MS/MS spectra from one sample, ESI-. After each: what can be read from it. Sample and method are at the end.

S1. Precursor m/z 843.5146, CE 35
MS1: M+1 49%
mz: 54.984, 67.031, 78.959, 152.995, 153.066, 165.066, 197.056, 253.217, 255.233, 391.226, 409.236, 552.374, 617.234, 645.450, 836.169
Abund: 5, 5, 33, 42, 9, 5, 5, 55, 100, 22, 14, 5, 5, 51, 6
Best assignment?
Formula: undetermined. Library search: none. RT = 1.3 min

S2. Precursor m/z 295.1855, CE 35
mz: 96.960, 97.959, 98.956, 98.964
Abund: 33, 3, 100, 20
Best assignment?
Likely inorganic or metal-containing ion. (p = 0.80) The spectrum may be mixed. RT = 1.0 min

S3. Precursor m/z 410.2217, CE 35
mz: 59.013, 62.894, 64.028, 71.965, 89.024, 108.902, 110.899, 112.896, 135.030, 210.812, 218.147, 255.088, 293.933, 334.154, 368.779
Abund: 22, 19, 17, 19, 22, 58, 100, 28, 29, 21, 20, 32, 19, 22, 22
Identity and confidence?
Formula: undetermined. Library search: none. The spectrum may be mixed. RT = 2.6 min

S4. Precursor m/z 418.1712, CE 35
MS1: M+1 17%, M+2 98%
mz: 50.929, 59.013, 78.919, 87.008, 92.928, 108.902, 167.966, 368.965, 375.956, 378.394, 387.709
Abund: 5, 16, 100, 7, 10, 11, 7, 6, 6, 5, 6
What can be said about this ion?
Formula: undetermined. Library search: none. RT = 1.5 min

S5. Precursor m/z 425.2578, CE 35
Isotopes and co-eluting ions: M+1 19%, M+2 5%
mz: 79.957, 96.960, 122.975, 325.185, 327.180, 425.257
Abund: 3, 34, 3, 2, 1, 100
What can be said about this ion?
[M-H]- of C20H42O7S; a weak lead is 2-[2-(2-tetradecoxyethoxy)ethoxy]ethyl hydrogen sulfate, CCCCCCCCCCCCCCOCCOCCOCCOS(=O)(=O)O or something close to it. Likely class: Organic sulfuric acids and derivatives. (p = 0.51). RT = 0.9 min.
Ranked candidates for C20H42O7S [M-H]-: 2-[2-(2-tetradecoxyethoxy)ethoxy]ethyl hydrogen sulfate, CCCCCCCCCCCCCCOCCOCCOCCOS(=O)(=O)O 0.51; other 0.49
Peak assignments: m/z 425.257 precursor; m/z 122.975 C2H3O4S-; m/z 96.960 HO4S-

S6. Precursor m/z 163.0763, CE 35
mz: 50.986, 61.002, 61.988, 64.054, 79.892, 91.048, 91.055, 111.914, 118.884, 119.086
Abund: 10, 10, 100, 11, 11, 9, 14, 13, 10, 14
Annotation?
Formula: undetermined. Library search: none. The spectrum may be mixed. RT = 1.3 min

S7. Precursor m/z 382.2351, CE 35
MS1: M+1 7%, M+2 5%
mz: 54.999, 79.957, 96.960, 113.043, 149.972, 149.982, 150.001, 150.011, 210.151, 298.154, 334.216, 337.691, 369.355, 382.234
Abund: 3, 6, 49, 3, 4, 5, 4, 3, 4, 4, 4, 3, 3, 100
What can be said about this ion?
[M-H]- of C18H38O6S; a weak lead is 2-(2-tetradecoxyethoxy)ethyl hydrogen sulfate, CCCCCCCCCCCCCCOCCOCCOS(=O)(=O)O or something close to it. Likely class: Organic sulfuric acids and derivatives. The selected precursor is its M+1 isotope peak. (p = 0.54). RT = 1.0 min

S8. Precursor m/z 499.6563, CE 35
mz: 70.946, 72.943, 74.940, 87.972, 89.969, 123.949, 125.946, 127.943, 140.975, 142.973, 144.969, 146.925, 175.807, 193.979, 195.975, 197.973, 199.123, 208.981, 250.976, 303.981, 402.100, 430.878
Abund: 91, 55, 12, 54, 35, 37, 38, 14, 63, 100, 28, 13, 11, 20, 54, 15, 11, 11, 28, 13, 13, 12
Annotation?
Likely inorganic or metal-containing ion. (p = 0.65) The spectrum may be mixed. RT = 2.4 min

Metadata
Source: Vibrio cholerae
Instrument: Thermo Fusion Orbitrap
Method: hilic neg
Material: bacterial cells
Strain: N16961 background
Sample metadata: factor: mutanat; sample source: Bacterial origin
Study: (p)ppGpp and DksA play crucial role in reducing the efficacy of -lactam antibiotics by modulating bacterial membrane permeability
